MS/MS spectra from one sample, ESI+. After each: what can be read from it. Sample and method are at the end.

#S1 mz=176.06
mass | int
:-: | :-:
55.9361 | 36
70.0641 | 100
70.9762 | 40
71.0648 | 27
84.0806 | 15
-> Reads as inorganic or metal-containing ion. This scan alone may not settle the call. tR 55 s.

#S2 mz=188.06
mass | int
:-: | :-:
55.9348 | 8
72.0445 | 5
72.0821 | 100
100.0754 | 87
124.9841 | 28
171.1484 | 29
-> Reads as inorganic or metal-containing ion. This scan alone may not settle the call. tR 55 s.

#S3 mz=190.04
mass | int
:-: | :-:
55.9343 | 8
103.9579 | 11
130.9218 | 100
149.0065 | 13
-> Reads as inorganic or metal-containing ion. This scan alone may not settle the call. tR 52 s.

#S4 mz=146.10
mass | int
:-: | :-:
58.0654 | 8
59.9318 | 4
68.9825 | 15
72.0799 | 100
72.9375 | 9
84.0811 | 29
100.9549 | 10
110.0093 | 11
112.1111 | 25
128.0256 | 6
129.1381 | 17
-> Reads as inorganic or metal-containing ion. This scan alone may not settle the call. tR 53 s.

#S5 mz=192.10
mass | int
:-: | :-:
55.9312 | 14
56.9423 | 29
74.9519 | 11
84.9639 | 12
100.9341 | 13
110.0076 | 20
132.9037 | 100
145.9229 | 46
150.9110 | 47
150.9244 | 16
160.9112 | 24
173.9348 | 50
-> Reads as inorganic or metal-containing ion. This scan alone may not settle the call. tR 53 s.

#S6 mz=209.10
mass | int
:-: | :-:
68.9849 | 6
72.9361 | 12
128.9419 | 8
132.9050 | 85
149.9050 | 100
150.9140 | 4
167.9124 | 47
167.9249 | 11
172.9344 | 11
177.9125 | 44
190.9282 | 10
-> Reads as inorganic or metal-containing ion. tR 54 s.

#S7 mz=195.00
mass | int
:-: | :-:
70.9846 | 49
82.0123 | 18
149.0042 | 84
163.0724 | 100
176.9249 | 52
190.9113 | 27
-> Reads as inorganic or metal-containing ion. This scan alone may not settle the call. tR 54 s.

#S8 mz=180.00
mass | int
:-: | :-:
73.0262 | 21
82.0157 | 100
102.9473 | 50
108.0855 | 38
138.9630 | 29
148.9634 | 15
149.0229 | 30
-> Reads as inorganic or metal-containing ion. This scan alone may not settle the call. tR 54 s.

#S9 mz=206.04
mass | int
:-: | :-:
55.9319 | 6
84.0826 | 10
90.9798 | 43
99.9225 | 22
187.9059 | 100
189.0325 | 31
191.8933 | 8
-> Reads as inorganic or metal-containing ion. tR 55 s.

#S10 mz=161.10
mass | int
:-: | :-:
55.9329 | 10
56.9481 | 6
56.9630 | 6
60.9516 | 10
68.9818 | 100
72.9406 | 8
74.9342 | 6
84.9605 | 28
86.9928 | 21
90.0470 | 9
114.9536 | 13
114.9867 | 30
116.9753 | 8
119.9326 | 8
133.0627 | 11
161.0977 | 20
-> Reads as inorganic or metal-containing ion. This scan alone may not settle the call. The spectrum may be mixed. tR 53 s.

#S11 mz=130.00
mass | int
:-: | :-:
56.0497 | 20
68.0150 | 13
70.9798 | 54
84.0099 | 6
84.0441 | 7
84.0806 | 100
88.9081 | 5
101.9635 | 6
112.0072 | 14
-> Reads as inorganic or metal-containing ion. This scan alone may not settle the call. tR 54 s.

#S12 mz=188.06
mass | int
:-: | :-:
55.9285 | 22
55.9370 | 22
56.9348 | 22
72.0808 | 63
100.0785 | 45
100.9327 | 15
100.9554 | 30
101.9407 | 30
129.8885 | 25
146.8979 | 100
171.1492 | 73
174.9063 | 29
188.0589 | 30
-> Reads as inorganic or metal-containing ion. This scan alone may not settle the call. tR 52 s.

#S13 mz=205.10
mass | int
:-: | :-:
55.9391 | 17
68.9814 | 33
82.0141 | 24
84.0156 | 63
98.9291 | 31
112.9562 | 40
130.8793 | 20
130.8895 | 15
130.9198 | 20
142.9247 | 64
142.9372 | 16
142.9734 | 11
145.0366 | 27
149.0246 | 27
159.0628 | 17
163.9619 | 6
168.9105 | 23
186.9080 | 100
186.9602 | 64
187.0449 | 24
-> Reads as inorganic or metal-containing ion. This scan alone may not settle the call. tR 53 s.

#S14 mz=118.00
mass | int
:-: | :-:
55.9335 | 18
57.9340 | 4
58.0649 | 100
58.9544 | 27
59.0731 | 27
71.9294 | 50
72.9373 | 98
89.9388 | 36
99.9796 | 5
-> Reads as inorganic or metal-containing ion. tR 53 s.

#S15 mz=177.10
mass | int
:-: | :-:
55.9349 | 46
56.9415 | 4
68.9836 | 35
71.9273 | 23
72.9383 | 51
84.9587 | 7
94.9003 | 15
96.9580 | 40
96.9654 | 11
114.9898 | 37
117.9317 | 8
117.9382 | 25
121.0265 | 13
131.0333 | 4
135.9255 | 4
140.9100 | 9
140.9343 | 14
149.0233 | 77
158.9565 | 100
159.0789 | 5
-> Reads as inorganic or metal-containing ion. tR 53 s.

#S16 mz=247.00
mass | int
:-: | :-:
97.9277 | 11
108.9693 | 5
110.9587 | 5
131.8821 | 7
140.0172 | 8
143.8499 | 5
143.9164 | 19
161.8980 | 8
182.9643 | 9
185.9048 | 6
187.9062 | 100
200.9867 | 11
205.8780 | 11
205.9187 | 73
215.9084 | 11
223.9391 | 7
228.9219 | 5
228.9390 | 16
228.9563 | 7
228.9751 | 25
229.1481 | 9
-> Reads as inorganic or metal-containing ion. This scan alone may not settle the call. tR 54 s.

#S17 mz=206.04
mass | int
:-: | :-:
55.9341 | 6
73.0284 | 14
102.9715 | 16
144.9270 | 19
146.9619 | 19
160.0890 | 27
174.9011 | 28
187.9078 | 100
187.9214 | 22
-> Reads as inorganic or metal-containing ion. This scan alone may not settle the call. tR 52 s.

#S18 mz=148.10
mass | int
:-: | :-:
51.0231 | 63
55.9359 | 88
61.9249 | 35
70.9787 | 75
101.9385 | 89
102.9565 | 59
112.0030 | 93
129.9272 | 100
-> Reads as inorganic or metal-containing ion. This scan alone may not settle the call. tR 53 s.

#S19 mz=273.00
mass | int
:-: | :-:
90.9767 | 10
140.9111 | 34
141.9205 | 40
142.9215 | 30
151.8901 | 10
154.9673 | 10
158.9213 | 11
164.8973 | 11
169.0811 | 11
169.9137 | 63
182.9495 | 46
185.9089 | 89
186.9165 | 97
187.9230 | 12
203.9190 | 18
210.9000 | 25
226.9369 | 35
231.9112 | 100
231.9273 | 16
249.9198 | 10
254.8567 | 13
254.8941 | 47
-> Reads as inorganic or metal-containing ion. tR 54 s.

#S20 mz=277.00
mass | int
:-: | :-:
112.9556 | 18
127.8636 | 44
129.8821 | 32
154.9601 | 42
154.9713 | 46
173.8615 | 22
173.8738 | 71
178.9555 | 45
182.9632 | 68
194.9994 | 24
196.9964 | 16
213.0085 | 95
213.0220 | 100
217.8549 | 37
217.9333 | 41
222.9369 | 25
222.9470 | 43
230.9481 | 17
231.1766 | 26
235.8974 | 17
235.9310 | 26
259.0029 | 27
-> Reads as inorganic or metal-containing ion. This scan alone may not settle the call. tR 54 s.

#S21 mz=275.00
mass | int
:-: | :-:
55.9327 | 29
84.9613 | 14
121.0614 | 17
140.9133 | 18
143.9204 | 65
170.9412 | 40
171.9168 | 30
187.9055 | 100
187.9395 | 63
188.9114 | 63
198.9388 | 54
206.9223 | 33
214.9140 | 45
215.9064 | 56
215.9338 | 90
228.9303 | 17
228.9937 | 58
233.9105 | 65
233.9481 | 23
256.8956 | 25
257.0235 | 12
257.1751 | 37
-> Reads as inorganic or metal-containing ion. This scan alone may not settle the call. tR 54 s.

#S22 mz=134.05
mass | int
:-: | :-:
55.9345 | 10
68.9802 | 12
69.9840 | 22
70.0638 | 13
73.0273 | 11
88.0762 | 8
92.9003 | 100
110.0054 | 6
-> Reads as inorganic or metal-containing ion. This scan alone may not settle the call. tR 53 s.

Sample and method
Sample origin: Mus musculus
MS platform: ABI Sciex 5600 TripleTOF
Material: serum
Treatment: none (chow diet)
Genotype: wild type
Run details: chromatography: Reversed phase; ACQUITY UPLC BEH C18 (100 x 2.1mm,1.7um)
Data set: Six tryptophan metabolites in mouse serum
